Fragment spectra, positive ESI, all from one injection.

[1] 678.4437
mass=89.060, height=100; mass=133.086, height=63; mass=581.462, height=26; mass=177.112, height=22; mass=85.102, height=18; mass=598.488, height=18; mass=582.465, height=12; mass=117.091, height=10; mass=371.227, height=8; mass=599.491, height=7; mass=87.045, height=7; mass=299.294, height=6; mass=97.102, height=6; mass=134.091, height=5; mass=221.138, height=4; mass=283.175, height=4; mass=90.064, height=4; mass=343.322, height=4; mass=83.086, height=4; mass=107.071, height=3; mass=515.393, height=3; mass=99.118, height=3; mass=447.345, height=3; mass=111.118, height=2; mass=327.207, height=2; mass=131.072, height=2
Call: Likely formula C31H64O12S ([M+NH4]+, ion C31H68NO12S+). Confidence 0.78. Retention time: 6.4 min.
Peak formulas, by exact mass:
581.462 = C31H65O9+ loss of H3NO3S
299.294 = C19H39O2+
283.175 = C12H27O7+
221.138 = C10H21O5+
177.112 = C8H17O4+
133.086 = C6H13O3+
117.091 = C6H13O2+
97.102 = C7H13+
89.060 = C4H9O2+
87.045 = C4H7O2+
85.102 = C6H13+
Structure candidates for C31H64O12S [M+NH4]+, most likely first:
CCCCCCCCCCCCCCCOCCOCCOCCOCCOCCOCCOCCOCCOS(=O)(=O)O (in silico), p=17%
something else, p=83%

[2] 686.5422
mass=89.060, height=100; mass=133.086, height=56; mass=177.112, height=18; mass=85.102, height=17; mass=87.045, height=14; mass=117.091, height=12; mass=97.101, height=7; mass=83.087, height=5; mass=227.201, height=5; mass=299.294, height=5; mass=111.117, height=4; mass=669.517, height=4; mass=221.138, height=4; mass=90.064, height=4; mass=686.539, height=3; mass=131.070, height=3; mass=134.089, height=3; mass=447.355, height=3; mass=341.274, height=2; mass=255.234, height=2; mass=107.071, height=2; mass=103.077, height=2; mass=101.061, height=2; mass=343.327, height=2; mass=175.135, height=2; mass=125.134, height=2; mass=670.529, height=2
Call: [M+NH4]+ of C35H72O11; a weak lead is CCCCCCCCCCCCCCCOCCOCCOCCOCCOCCOCCOCCOCCOCCOCCO or something close to it. Class: Organooxygen compounds. Confidence 0.52. Retention time: 6.4 min.
Peak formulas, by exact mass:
686.539 = C35H76NO11+ precursor
669.517 = C35H73O11+ loss of NH3
299.294 = C19H39O2+
227.201 = C14H27O2+
177.112 = C8H17O4+
133.086 = C6H13O3+
117.091 = C6H13O2+
111.117 = C8H15+
97.101 = C7H13+
89.060 = C4H9O2+
87.045 = C4H7O2+
85.102 = C6H13+
Structure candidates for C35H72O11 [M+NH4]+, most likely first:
CCCCCCCCCCCCCCCOCCOCCOCCOCCOCCOCCOCCOCCOCCOCCO, p=40%
something else, p=60%

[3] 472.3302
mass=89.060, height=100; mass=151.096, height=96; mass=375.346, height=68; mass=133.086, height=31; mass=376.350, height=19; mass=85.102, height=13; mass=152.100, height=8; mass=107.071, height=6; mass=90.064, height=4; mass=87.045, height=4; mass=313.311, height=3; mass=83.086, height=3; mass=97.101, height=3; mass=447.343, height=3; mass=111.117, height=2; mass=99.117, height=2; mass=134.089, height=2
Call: [M+NH4]+ of C22H46O7S; a weak lead is 2-[2-(2-hexadecoxyethoxy)ethoxy]ethyl hydrogen sulfate, CCCCCCCCCCCCCCCCOCCOCCOCCOS(=O)(=O)O or something close to it. Class: Organic sulfuric acids and derivatives. Confidence 0.65. Retention time: 6.5 min.
Peak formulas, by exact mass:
375.346 = C22H47O4+ loss of H3NO3S
151.096 = C6H15O4+
133.086 = C6H13O3+
107.071 = C4H11O3+
89.060 = C4H9O2+
85.102 = C6H13+
Structure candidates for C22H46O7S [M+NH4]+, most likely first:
2-[2-(2-hexadecoxyethoxy)ethoxy]ethyl hydrogen sulfate, CCCCCCCCCCCCCCCCOCCOCCOCCOS(=O)(=O)O, p=65%
something else, p=35%

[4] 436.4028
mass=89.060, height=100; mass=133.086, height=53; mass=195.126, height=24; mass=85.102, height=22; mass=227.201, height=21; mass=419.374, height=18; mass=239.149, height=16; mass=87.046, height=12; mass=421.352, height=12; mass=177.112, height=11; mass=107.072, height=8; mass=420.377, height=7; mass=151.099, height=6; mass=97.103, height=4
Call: Fragments with one fitting formula: 133.086 C6H13O3+, 89.060 C4H9O2+, 85.102 C6H13+. Commonly read as 133.086 (polyethylene glycol unit), 89.060 (polyethylene glycol unit), though other structures fit. Retention time: 6.6 min.

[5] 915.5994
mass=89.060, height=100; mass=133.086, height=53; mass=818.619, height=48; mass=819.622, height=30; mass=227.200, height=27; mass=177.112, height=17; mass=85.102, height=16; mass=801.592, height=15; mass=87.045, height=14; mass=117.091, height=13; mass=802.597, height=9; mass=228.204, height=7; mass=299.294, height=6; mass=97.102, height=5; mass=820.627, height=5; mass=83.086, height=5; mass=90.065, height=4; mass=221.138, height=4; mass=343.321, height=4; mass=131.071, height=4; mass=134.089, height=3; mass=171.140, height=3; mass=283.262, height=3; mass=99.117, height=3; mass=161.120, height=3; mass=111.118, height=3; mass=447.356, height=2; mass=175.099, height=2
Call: Fragments with one fitting formula: 133.086 C6H13O3+, 117.091 C6H13O2+, 97.102 C7H13+, 89.060 C4H9O2+, 87.045 C4H7O2+, 85.102 C6H13+. Commonly read as 133.086 (polyethylene glycol unit), 89.060 (polyethylene glycol unit), though other structures fit. Retention time: 6.4 min.

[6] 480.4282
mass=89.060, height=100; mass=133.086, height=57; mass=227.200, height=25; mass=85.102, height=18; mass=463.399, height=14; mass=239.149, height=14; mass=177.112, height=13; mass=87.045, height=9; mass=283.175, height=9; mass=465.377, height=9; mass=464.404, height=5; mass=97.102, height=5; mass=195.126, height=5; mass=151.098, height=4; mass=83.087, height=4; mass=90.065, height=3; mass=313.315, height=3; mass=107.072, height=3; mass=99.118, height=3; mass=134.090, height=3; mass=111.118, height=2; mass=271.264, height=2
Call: Tentative composition C26H58NO6+. This scan alone may not settle the call. Confidence 0.71. Retention time: 6.6 min.
Peak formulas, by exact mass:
463.399 = C26H55O6+ loss of NH3
239.149 = C10H23O6+
227.200 = C14H27O2+
97.102 = C7H13+
87.045 = C4H7O2+
85.102 = C6H13+
Structure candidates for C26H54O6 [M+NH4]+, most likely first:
2-[2-[2-[2-(2-hexadecoxyethoxy)ethoxy]ethoxy]ethoxy]ethanol, CCCCCCCCCCCCCCCCOCCOCCOCCOCCOCCO, p=30%
something else, p=70%

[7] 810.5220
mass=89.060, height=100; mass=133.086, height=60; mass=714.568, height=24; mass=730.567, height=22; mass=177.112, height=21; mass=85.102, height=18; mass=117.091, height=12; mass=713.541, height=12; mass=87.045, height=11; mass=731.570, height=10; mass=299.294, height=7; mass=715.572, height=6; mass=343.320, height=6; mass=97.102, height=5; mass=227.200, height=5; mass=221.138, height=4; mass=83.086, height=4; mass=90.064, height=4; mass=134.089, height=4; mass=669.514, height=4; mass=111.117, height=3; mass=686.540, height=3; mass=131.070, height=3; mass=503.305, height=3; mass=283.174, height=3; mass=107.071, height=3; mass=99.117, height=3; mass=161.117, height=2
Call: Precursor loses SO3 to 730.567. Fragments with one fitting formula: 133.086 C6H13O3+, 117.091 C6H13O2+, 97.102 C7H13+, 89.060 C4H9O2+, 87.045 C4H7O2+, 85.102 C6H13+. Commonly read as 133.086 (polyethylene glycol unit), 89.060 (polyethylene glycol unit), though other structures fit. Retention time: 6.4 min.

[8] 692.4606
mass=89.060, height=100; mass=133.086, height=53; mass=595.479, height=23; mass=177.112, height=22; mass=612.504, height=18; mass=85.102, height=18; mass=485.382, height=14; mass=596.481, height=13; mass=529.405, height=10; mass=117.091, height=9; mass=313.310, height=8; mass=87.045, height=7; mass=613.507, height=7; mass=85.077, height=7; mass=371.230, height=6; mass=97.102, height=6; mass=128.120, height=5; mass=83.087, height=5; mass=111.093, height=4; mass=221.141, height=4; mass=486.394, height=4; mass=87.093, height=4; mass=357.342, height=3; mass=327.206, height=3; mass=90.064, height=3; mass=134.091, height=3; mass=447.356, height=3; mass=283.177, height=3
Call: Tentative composition C35H66NO12+. The call may need more than this one scan. Confidence 0.61. Retention time: 6.6 min.
Peak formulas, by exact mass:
485.382 = C28H53O6+
313.310 = C20H41O2+
177.112 = C8H17O4+
133.086 = C6H13O3+
117.091 = C6H13O2+
97.102 = C7H13+
89.060 = C4H9O2+
87.045 = C4H7O2+
85.102 = C6H13+
Structure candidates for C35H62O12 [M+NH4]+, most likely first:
CCCCCCCCc1ccc(OCCOCCOCCOCCOCCOCCOCCOCCOCCOCCC(=O)O)cc1, p=10%
CCCCCCCCc1ccc(OCCOCCOCCOCCOCCOCCOCCOCCOCCOCC(=O)OC)cc1, p=3%
something else, p=87%

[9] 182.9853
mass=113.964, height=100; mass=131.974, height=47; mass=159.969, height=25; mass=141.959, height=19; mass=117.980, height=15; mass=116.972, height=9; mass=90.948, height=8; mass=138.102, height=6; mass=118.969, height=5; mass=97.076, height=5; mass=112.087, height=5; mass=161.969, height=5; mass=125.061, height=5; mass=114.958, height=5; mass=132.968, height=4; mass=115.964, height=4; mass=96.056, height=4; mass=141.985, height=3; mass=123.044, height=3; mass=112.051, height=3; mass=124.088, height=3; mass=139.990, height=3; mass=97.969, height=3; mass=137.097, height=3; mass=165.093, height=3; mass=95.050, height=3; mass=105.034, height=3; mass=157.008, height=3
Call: Reads as inorganic or metal-containing ion. Confidence 0.80. Retention time: 6.5 min.

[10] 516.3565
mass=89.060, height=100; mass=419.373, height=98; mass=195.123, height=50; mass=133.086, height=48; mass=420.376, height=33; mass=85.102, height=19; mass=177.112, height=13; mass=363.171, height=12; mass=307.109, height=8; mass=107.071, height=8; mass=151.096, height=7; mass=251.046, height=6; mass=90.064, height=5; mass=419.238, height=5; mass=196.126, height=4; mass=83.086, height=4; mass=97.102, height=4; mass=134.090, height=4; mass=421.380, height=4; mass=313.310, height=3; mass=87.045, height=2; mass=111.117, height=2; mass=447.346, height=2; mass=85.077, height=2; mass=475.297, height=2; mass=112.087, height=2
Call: [M+NH4]+ of C24H50O8S; a weak lead is CCCCCCCCCCCCCCCCOCCOCCOCCOCCOS(=O)(=O)O or something close to it. Class: Organic sulfuric acids and derivatives. Confidence 0.61. Retention time: 6.5 min.
Peak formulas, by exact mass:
419.373 = C24H51O5+ loss of H3NO3S
195.123 = C8H19O5+
177.112 = C8H17O4+
151.096 = C6H15O4+
133.086 = C6H13O3+
107.071 = C4H11O3+
89.060 = C4H9O2+
85.102 = C6H13+
Structure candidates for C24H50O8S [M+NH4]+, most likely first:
CCCCCCCCCCCCCCCCOCCOCCOCCOCCOS(=O)(=O)O, p=61%
something else, p=39%

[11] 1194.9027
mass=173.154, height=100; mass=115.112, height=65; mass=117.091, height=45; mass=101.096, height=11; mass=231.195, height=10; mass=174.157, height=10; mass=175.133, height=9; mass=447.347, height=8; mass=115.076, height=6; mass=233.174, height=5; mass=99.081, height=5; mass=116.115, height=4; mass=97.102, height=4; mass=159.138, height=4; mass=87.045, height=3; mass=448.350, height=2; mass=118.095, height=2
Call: Fragments with one fitting formula: 117.091 C6H13O2+, 115.112 C7H15O+, 115.076 C6H11O2+, 101.096 C6H13O+. Retention time: 6.6 min.

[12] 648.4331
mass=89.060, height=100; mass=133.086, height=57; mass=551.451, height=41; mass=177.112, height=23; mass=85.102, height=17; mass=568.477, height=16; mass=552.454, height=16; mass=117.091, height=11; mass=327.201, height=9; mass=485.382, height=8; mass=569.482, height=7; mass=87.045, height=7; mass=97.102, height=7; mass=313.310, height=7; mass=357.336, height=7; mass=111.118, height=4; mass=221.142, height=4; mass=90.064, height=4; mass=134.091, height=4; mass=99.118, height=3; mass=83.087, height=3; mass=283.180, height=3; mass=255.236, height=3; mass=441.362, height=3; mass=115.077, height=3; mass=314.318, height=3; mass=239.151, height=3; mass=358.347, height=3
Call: [M+NH4]+ of C30H62O11S; a weak lead is CCCCCCCCCCCCCCCCOCCOCCOCCOCCOCCOCCOCCOS(=O)(=O)O or something close to it. Confidence 0.51. Retention time: 6.6 min.
Peak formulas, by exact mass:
551.451 = C30H63O8+ loss of H3NO3S
485.382 = C28H53O6+
357.336 = C22H45O3+
327.201 = C14H31O8+
313.310 = C20H41O2+
177.112 = C8H17O4+
133.086 = C6H13O3+
117.091 = C6H13O2+
97.102 = C7H13+
89.060 = C4H9O2+
85.102 = C6H13+
Structure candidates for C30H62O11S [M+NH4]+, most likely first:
CCCCCCCCCCCCCCCCOCCOCCOCCOCCOCCOCCOCCOS(=O)(=O)O, p=51%
something else, p=49%

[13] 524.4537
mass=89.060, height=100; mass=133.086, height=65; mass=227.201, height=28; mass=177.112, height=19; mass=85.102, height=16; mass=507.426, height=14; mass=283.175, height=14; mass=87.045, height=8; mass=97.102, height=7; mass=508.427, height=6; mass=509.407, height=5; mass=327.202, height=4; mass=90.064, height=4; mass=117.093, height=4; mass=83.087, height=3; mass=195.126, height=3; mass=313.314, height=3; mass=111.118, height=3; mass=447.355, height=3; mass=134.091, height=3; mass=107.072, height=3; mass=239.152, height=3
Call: [M+NH4]+ of C28H58O7; a weak lead is CCCCCCCCCCCCCCCCOCCOCCOCCOCCOCCOCCO or something close to it. Class: Organooxygen compounds. Confidence 0.57. Retention time: 6.6 min.
Peak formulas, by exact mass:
507.426 = C28H59O7+ loss of NH3
283.175 = C12H27O7+
227.201 = C14H27O2+
97.102 = C7H13+
87.045 = C4H7O2+
85.102 = C6H13+
Structure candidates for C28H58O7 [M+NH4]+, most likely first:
CCCCCCCCCCCCCCCCOCCOCCOCCOCCOCCOCCO, p=57%
something else, p=43%

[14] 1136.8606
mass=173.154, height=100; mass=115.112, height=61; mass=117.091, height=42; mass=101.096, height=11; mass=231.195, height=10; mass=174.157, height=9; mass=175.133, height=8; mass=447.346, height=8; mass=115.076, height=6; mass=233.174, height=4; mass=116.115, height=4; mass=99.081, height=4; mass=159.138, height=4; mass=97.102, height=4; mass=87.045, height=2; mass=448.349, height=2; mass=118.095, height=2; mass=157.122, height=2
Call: Fragments with one fitting formula: 117.091 C6H13O2+, 115.112 C7H15O+, 115.076 C6H11O2+, 101.096 C6H13O+. Retention time: 6.4 min.

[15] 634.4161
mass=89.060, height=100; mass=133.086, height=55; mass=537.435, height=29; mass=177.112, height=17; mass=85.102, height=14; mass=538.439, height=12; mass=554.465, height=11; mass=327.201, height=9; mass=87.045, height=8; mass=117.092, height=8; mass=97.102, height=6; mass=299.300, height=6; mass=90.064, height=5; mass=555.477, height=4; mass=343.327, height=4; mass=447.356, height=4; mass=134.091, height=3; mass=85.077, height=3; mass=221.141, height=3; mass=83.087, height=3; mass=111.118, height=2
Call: Likely formula C29H60O11S ([M+NH4]+, ion C29H64NO11S+). Confidence 0.87. Retention time: 6.4 min.
Peak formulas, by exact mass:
537.435 = C29H61O8+ loss of H3NO3S
177.112 = C8H17O4+
133.086 = C6H13O3+
117.092 = C6H13O2+
97.102 = C7H13+
89.060 = C4H9O2+
87.045 = C4H7O2+
85.102 = C6H13+
Structure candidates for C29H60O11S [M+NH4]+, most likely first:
CCCCCCCCCCCCCCCOCCOCCOCCOCCOCCOCCOCCOS(=O)(=O)O (in silico), p=15%
something else, p=85%

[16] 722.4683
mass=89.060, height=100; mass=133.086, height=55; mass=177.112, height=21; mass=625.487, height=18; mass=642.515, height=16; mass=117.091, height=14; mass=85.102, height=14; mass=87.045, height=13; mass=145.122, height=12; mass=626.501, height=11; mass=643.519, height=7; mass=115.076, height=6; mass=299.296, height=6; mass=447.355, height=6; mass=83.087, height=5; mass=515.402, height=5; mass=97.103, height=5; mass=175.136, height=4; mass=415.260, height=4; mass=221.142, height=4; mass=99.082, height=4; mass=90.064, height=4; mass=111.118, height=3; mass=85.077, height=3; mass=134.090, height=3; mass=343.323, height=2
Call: Fragments with one fitting formula: 145.122 C8H17O2+, 133.086 C6H13O3+, 117.091 C6H13O2+, 115.076 C6H11O2+, 89.060 C4H9O2+, 87.045 C4H7O2+, 85.102 C6H13+. Commonly read as 133.086 (polyethylene glycol unit), 89.060 (polyethylene glycol unit), though other structures fit. Retention time: 6.5 min.

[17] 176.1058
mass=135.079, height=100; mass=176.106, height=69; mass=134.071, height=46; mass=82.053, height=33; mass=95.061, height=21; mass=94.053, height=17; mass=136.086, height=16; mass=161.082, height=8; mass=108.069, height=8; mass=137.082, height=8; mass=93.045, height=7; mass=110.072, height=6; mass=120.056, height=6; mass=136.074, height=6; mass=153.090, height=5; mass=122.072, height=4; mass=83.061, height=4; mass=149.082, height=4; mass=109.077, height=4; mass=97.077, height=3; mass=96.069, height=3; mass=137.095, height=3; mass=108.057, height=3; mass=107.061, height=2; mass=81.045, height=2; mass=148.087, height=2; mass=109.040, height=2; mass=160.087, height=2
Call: Fragments with one fitting formula: 137.082 C6H9N4+, 136.086 C7H10N3+, 134.071 C7H8N3+, 120.056 C6H6N3+. Retention time: 6.5 min.

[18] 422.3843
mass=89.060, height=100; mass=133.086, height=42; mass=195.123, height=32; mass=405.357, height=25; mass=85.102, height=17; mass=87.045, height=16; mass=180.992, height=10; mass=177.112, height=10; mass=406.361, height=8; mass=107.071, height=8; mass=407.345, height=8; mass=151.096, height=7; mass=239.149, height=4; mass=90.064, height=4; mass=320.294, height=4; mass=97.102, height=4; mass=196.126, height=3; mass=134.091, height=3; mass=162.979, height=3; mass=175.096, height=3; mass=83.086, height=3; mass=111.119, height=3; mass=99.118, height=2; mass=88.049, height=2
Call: [M+NH4]+ of C23H48O5; a weak lead is 2-[2-[2-(2-pentadecoxyethoxy)ethoxy]ethoxy]ethanol, CCCCCCCCCCCCCCCOCCOCCOCCOCCO or something close to it. Class: Organooxygen compounds. Confidence 0.52. Retention time: 6.4 min.
Peak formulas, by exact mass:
405.357 = C23H49O5+ loss of NH3
320.294 = C21H38NO+
195.123 = C8H19O5+
151.096 = C6H15O4+
107.071 = C4H11O3+
97.102 = C7H13+
87.045 = C4H7O2+
85.102 = C6H13+
Structure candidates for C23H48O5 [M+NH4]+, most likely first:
2-[2-[2-(2-pentadecoxyethoxy)ethoxy]ethoxy]ethanol, CCCCCCCCCCCCCCCOCCOCCOCCOCCO, p=52%
something else, p=48%

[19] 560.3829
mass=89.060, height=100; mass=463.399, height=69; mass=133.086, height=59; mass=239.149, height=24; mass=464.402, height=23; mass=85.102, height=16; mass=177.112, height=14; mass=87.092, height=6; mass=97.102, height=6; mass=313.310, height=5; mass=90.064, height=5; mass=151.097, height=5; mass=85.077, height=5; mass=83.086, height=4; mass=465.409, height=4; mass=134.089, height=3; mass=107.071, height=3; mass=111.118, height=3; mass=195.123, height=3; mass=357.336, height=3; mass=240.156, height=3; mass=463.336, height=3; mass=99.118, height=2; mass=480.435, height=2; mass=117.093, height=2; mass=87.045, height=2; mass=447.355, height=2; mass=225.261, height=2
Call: [M+NH4]+ of C26H54O9S; a weak lead is CCCCCCCCCCCCCCCCOCCOCCOCCOCCOCCOS(=O)(=O)O or something close to it. Class: Organic sulfuric acids and derivatives. Confidence 0.55. Retention time: 6.5 min.
Peak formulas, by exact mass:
463.399 = C26H55O6+ loss of H3NO3S
313.310 = C20H41O2+
239.149 = C10H23O6+
177.112 = C8H17O4+
151.097 = C6H15O4+
133.086 = C6H13O3+
97.102 = C7H13+
89.060 = C4H9O2+
85.102 = C6H13+
83.086 = C6H11+
Structure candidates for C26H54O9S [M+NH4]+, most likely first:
CCCCCCCCCCCCCCCCOCCOCCOCCOCCOCCOS(=O)(=O)O, p=55%
CCCCCCCCC(CCCCCC)COCCOCCOCCOCCOCCOS(=O)(=O)O, p=5%
something else, p=40%

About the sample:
Listed for the study as a whole: Homo sapiens, environmental samples
Mass spectrometer: Orbitrap (Q-Exactive)
Preparation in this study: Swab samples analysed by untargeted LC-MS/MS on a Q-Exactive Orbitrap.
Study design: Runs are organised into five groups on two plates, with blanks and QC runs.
Material: swab
